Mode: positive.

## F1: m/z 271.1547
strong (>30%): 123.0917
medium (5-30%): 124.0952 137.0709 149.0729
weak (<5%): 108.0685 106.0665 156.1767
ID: Tentative composition C15H19N4O+. Estimated probability 0.54. Retention time: 1.5 min.
Chance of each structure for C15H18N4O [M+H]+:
  1,3-bis(5-amino-2-methylphenyl)urea, Cc1ccc(N)cc1NC(=O)Nc1cc(N)ccc1C 23%
  1,3-bis(3-amino-4-methylphenyl)urea, Cc1ccc(NC(=O)Nc2ccc(C)c(N)c2)cc1N 7%
  something else 70%
Peak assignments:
  149.0729: C8H9N2O+
  137.0709: C7H9N2O+
  123.0917: C7H11N2+
  106.0665: C7H8N+

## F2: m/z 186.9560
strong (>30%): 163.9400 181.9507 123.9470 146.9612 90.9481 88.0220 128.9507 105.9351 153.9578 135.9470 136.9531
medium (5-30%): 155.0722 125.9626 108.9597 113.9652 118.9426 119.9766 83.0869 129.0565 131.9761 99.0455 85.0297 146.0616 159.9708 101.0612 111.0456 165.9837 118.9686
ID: Reads as inorganic or metal-containing ion. Estimated probability 0.80. Retention time: 1.5 min.

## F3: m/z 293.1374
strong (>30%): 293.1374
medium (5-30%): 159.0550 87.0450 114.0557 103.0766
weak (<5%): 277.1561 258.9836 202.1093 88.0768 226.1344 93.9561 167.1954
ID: Tentative composition C15H18N4NaO+. This ion alone may not settle the call. Estimated probability 0.73. Retention time: 1.5 min.
Peak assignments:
  293.1374: C15H18N4NaO+ (precursor)
  88.0768: C4H10NO+

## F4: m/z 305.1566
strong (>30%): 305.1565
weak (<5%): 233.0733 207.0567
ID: Tentative composition C12H26NaO7+. A better scan would help confirm this. Retention time: 1.5 min.

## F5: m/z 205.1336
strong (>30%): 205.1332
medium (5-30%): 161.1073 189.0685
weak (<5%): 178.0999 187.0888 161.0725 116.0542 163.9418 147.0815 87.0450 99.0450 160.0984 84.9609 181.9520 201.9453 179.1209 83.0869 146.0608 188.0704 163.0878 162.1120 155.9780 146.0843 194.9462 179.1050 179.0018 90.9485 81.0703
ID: Likely formula C12H16N2O ([M+H]+, ion C12H17N2O+). Retention time: 1.5 min.

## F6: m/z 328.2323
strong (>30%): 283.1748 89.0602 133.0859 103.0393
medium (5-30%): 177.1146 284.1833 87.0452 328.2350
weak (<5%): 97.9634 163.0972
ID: Tentative composition C14H34NO7+. Class: Organooxygen compounds. Estimated probability 0.90. Retention time: 1.6 min.
Peak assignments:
  328.2350: C14H34NO7+ (precursor)
  283.1748: C12H27O7+
  103.0393: C4H7O3+
  89.0602: C4H9O2+
  87.0452: C4H7O2+

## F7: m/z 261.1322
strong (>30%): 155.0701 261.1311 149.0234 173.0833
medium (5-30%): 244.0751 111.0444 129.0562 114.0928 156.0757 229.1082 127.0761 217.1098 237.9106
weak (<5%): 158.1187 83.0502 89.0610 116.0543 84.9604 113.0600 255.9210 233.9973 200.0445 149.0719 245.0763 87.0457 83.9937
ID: Probably not a sample metabolite as such: magnesium adduct ion, MgC12H19N3O2+. Estimated probability 0.65. Retention time: 1.6 min.

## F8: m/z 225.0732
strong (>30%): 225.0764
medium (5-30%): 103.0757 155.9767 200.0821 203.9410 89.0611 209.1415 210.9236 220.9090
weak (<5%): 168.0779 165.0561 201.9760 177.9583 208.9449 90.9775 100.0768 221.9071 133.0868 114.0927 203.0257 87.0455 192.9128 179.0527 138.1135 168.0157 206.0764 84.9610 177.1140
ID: Composition C9H14NaO5+; not identified further. This ion alone may not settle the call. Retention time: 1.6 min.

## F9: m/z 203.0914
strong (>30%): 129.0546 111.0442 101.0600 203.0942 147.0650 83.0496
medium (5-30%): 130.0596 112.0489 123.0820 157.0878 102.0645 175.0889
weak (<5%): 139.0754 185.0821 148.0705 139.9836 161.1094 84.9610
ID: Likely formula C9H14O5 ([M+H]+, ion C9H15O5+). Estimated probability 0.72. Retention time: 1.6 min.
Chance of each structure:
  6-(2,3-dihydroxypropoxy)-6-oxohexanoic acid, O=C(O)CCCCC(=O)OCC(O)CO as [M+H-H2O]+ 9%
  6-(oxiran-2-ylmethoxy)-6-oxohexanoic acid, O=C(O)CCCCC(=O)OCC1CO1 as [M+H]+ 3%
  O=C1CCCCC(=O)OCC(O)CO1 as [M+H]+ (in silico) 3%
  something else 85%
Peak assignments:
  203.0942: C9H15O5+ (precursor)
  157.0878: C8H13O3+
  147.0650: C6H11O4+
  139.0754: C8H11O2+
  129.0546: C6H9O3+
  123.0820: C8H11O+
  111.0442: C6H7O2+
  101.0600: C5H9O2+
  83.0496: C5H7O+

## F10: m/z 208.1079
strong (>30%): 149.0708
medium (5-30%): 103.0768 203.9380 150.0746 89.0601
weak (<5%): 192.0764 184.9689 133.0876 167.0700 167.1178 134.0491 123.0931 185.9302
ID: Likely formula C10H13N3O2 ([M+H]+, ion C10H14N3O2+). Estimated probability 0.73. Retention time: 1.6 min.
Peak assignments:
  192.0764: C9H10N3O2+
  149.0708: C8H9N2O+
  103.0768: C5H11O2+

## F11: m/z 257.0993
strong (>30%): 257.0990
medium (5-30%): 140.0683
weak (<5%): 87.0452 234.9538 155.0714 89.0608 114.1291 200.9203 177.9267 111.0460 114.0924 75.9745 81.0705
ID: Composition C10H18NaO6+; not identified further. This ion alone may not settle the call. Retention time: 1.6 min.

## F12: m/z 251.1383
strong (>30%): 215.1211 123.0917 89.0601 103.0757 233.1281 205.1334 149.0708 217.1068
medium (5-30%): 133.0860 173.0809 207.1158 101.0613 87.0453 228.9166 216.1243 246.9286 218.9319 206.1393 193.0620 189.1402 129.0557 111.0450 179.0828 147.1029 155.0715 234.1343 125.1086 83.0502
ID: Likely formula C13H18N2O3 ([M+H]+, ion C13H19N2O3+). Estimated probability 0.90. Retention time: 1.6 min.
Peak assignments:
  233.1281: C13H17N2O2+
  207.1158: C11H15N2O2+
  205.1334: C12H17N2O+
  193.0620: C9H9N2O3+
  189.1402: C12H17N2+
  179.0828: C9H11N2O2+
  149.0708: C8H9N2O+
  147.1029: C7H15O3+
  129.0557: C6H9O3+
  125.1086: C7H13N2+
  123.0917: C7H11N2+
  111.0450: C6H7O2+
  103.0757: C5H11O2+
  101.0613: C5H9O2+
  87.0453: C4H7O2+
  83.0502: C5H7O+

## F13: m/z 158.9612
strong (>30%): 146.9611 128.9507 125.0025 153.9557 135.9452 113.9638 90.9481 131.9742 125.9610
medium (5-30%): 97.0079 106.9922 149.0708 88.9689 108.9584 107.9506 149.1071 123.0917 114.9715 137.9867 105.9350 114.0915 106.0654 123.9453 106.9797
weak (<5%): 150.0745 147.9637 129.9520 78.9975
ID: Reads as inorganic or metal-containing ion. Estimated probability 0.80. Retention time: 1.6 min.

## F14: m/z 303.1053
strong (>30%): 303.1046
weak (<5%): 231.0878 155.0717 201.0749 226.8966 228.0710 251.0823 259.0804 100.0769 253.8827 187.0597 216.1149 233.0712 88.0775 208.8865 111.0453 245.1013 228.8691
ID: Likely formula C11H20O8 ([M+Na]+, ion C11H20NaO8+). A better scan would help confirm this. Estimated probability 0.79. Retention time: 1.6 min.
Peak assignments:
  303.1046: C11H20NaO8+ (precursor)
  231.0878: C10H15O6+
  111.0453: C6H7O2+

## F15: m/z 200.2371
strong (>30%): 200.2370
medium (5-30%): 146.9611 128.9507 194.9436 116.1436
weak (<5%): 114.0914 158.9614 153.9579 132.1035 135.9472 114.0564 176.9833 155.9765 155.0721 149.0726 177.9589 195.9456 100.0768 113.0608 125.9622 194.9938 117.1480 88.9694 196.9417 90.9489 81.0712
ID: Composition C13H30N+; not identified further. A better scan would help confirm this. Retention time: 1.6 min.

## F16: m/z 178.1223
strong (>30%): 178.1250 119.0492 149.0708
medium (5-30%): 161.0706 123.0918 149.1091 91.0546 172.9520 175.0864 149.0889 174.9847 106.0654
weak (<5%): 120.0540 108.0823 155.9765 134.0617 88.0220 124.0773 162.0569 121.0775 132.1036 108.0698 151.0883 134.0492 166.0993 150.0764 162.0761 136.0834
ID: Tentative composition C11H16NO+. Retention time: 1.7 min.

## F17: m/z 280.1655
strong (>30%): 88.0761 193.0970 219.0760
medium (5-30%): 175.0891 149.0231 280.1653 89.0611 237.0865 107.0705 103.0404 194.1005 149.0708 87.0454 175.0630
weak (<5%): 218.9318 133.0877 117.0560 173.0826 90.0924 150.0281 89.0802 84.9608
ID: Tentative composition C14H22N3O3+. Estimated probability 0.52. Retention time: 1.7 min.
Peak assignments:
  280.1653: C14H22N3O3+ (precursor)
  193.0970: C10H13N2O2+
  175.0891: C10H11N2O+
  149.0708: C8H9N2O+
  149.0231: C8H5O3+
  117.0560: C5H9O3+
  107.0705: C4H11O3+
  103.0404: C4H7O3+
  88.0761: C4H10NO+
  87.0454: C4H7O2+

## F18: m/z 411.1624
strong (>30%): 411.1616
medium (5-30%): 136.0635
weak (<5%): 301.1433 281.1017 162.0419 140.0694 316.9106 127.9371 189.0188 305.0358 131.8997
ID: Likely formula C16H22N6O7 ([M+H]+, ion C16H23N6O7+). A better scan would help confirm this. Estimated probability 0.71. Retention time: 1.7 min.

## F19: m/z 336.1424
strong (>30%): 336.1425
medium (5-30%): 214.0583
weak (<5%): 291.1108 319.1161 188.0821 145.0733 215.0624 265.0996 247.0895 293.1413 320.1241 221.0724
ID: Tentative composition C16H19N5NaO2+. A better scan would help confirm this. Estimated probability 0.63. Retention time: 1.7 min.
Peak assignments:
  336.1425: C16H19N5NaO2+ (precursor)
  319.1161: C16H16N4NaO2+
  293.1413: C15H18N4NaO+
  221.0724: C14H9N2O+
  214.0583: C9H9N3NaO2+

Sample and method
Species: Homo sapiens
Acquired on: Q Exactive
Study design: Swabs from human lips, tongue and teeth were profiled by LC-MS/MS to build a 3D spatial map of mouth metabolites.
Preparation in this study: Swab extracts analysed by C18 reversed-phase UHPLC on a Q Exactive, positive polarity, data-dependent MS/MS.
Method: C18 RP-UHPLC, Q Exactive, positive mode
Material: mouth swab
Dataset: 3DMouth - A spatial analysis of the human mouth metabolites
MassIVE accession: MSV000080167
